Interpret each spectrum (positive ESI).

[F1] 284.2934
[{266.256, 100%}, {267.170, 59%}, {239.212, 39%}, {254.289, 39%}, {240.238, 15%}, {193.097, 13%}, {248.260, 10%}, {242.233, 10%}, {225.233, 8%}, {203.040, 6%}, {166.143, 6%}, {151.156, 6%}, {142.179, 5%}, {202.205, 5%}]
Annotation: Best ion formula, uncertain: C18H38NO+. Some main peaks are unassigned, so the spectrum may be mixed. Eluted at 1129 s.

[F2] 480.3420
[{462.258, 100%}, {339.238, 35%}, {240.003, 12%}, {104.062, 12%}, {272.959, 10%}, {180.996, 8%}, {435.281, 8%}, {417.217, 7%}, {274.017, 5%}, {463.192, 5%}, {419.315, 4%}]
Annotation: Composition C24H51NO6P+; not identified further. A better scan would help confirm this. Some main peaks are unassigned, so the spectrum may be mixed. Eluted at 1109 s.

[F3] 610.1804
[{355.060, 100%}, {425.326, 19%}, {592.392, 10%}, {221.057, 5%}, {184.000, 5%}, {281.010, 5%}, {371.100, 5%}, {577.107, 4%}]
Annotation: Likely siloxane background ion. A better scan would help confirm this. Eluted at 911 s.

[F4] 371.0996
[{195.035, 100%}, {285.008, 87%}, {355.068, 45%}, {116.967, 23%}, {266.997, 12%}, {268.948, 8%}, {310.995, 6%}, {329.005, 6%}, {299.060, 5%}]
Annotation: Likely siloxane background ion. Eluted at 1353 s.

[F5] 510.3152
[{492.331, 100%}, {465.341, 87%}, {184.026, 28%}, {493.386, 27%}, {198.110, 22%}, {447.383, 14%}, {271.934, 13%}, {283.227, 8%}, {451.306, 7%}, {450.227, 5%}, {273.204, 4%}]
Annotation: Composition C24H49NO8P+; not identified further. A better scan would help confirm this. Some main peaks are unassigned, so the spectrum may be mixed. Eluted at 977 s.

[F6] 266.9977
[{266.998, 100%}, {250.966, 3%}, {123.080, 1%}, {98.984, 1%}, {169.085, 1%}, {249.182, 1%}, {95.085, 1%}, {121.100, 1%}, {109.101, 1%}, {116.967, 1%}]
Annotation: Formula: undetermined. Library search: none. Eluted at 1359 s.

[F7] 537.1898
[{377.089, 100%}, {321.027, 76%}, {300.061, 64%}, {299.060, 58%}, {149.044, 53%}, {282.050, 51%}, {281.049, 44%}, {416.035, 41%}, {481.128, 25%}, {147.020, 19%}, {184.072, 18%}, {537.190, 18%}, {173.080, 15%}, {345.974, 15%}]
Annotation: Precursor loses C4H8 to 481.128. Formula: undetermined. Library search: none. Eluted at 1141 s.

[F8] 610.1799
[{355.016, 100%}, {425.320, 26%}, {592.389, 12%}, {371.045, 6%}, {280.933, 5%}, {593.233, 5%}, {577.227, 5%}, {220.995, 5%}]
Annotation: Likely siloxane background ion. A better scan would help confirm this. Eluted at 1079 s.

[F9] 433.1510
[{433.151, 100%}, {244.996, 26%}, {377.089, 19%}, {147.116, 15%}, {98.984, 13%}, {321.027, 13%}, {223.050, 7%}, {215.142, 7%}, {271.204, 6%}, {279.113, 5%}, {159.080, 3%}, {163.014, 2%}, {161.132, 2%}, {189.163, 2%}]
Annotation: Precursor loses C4H8 to 377.089. Low-mass fragments fit 161.132 C12H17+, 147.116 C11H15+. Formula candidates: C24H27NaO4P+, score 0.14. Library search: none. Eluted at 1189 s.

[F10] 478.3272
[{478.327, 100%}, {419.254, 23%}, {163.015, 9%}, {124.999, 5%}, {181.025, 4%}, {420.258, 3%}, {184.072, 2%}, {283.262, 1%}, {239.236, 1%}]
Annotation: Likely the lipid LPC O-16:2 (C24H48NO6P, [M+H]+). Eluted at 972 s.
Assigned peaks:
478.327: C24H49NO6P+ precursor
419.254: C21H40O6P+
283.262: C18H35O2+
239.236: C16H31O+
184.072: C5H15NO4P+
181.025: C5H10O5P+
163.015: C5H8O4P+
124.999: C2H6O4P+

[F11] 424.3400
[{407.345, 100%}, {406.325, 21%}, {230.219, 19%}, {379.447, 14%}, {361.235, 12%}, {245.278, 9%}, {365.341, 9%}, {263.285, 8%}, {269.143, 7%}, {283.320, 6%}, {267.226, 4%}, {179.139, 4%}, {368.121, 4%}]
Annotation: Best ion formula, uncertain: C25H46NO4+. Some main peaks are unassigned, so the spectrum may be mixed. Eluted at 899 s.

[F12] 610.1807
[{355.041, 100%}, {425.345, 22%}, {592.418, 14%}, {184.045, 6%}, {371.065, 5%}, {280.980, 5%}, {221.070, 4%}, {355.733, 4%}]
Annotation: Likely siloxane background ion. A better scan would help confirm this. Eluted at 1016 s.

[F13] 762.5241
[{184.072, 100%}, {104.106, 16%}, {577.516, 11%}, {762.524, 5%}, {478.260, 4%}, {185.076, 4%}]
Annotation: C40H77NO10P+; most likely C40H76NO10P as [M+H]+. No structure assigned. Likely class: Glycerophospholipids. Eluted at 1017 s.
Assigned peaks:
762.524: C40H77NO10P+ precursor
577.516: C37H69O4+
184.072: C5H15NO4P+
104.106: C5H14NO+

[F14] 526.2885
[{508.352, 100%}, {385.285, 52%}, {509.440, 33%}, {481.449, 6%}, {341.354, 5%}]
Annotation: Best ion formula, uncertain: C27H45NO7P+. A better scan would help confirm this. Some main peaks are unassigned, so the spectrum may be mixed. Eluted at 858 s.

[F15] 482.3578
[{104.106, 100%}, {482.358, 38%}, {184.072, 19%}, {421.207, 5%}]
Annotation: Likely the lipid LPC O-16:0 (C24H52NO6P, [M+H]+). A better scan would help confirm this. Eluted at 1167 s.
Assigned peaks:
482.358: C24H53NO6P+ precursor
184.072: C5H15NO4P+
104.106: C5H14NO+

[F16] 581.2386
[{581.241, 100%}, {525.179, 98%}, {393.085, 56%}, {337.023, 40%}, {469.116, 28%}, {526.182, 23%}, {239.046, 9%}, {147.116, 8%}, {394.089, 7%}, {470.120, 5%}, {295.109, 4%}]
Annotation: Precursor loses C4H8 to 525.179. Low-mass fragments fit 147.116 C11H15+. Formula: undetermined. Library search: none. Eluted at 1176 s.

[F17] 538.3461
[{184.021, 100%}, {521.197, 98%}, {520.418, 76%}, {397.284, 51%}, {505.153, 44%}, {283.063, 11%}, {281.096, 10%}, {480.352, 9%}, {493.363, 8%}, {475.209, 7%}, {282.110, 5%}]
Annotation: Best ion formula, uncertain: C26H53NO8P+. Some main peaks are unassigned, so the spectrum may be mixed. Eluted at 1015 s.

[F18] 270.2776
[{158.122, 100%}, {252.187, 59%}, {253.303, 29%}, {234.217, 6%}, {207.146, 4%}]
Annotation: Best ion formula, uncertain: C17H36NO+. Some main peaks are unassigned, so the spectrum may be mixed. Eluted at 1166 s.

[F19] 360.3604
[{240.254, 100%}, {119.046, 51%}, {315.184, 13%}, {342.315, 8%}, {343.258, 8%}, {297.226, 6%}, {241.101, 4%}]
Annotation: Composition C25H46N+; not identified further. A better scan would help confirm this. Some main peaks are unassigned, so the spectrum may be mixed. Eluted at 1087 s.

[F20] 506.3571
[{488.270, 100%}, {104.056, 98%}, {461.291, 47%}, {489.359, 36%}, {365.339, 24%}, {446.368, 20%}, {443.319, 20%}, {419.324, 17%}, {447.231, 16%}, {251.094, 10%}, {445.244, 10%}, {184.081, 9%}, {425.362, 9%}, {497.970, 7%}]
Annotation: Composition C26H53NO6P+; not identified further. A better scan would help confirm this. Eluted at 949 s.

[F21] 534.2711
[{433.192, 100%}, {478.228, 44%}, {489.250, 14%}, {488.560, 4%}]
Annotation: Precursor loses CH3NO to 489.250. Formula candidates: C21H44NO14+, score 0.15. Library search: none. Eluted at 1047 s.

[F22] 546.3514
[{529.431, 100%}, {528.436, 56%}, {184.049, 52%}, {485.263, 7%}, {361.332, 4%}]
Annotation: Best ion formula, uncertain: C28H53NO7P+. A better scan would help confirm this. Some main peaks are unassigned, so the spectrum may be mixed. Eluted at 853 s.

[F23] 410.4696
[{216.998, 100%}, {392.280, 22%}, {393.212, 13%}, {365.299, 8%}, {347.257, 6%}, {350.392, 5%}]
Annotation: Best ion formula, uncertain: C28H60N+. Eluted at 1317 s.

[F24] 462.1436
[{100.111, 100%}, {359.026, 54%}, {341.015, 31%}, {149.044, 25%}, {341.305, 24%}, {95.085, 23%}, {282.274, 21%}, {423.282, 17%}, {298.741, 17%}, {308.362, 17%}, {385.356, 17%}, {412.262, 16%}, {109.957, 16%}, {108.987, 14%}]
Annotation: Low-mass fragments fit 149.044 C5H9O5+, 100.111 C6H14N+, 95.085 C7H11+. Formula: undetermined. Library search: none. Eluted at 865 s.

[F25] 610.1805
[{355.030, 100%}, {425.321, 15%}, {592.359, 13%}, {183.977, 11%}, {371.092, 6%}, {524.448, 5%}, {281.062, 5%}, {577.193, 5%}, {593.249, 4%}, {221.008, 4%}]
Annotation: Likely siloxane background ion. A better scan would help confirm this. Eluted at 1240 s.

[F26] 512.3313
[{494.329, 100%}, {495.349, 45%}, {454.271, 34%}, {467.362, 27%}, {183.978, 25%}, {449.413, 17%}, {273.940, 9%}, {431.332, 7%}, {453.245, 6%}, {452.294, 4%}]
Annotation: Best ion formula, uncertain: C24H51NO8P+. Eluted at 978 s.

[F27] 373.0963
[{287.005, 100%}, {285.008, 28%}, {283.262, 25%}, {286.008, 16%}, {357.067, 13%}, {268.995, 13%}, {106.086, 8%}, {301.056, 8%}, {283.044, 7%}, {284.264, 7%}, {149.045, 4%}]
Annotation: Low-mass fragments fit 106.086 C4H12NO2+. Formula candidates: C13H17N4O9+, score 0.12. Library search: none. Eluted at 1343 s.

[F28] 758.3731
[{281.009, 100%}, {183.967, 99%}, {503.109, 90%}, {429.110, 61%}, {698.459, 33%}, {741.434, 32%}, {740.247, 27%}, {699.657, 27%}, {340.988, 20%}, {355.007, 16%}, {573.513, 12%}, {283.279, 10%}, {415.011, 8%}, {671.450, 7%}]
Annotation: Best ion formula, uncertain: C38H56N5O9S+. Eluted at 1211 s.
Candidates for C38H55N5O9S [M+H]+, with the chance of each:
47% Vaniprevir, CCC1CC1(NC(=O)C1CC2CN1C(=O)C(C(C)(C)C)N=C(O)OCC(C)(C)CCCCc1cccc3c1CN(C3)C(=O)O2)C(=O)NS(=O)(=O)C1CC1
53% something else
Assigned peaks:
503.109: C23H23N2O9S+
429.110: C21H21N2O6S+

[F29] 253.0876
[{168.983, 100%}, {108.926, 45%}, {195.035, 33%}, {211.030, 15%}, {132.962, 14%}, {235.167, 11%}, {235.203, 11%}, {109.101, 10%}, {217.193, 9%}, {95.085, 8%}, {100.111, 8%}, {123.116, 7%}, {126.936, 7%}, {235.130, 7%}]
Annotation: Low-mass fragments fit 123.116 C9H15+, 109.101 C8H13+, 95.085 C7H11+. Formula: undetermined. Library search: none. Eluted at 1105 s.

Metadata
Organism: Mus musculus
Acquired on: LTQ Orbitrap Velos Pro
Sample: material: lung; time: 7 days; method: lipidomics LC-MS/MS positive mode, LTQ Orbitrap Velos Pro
Title: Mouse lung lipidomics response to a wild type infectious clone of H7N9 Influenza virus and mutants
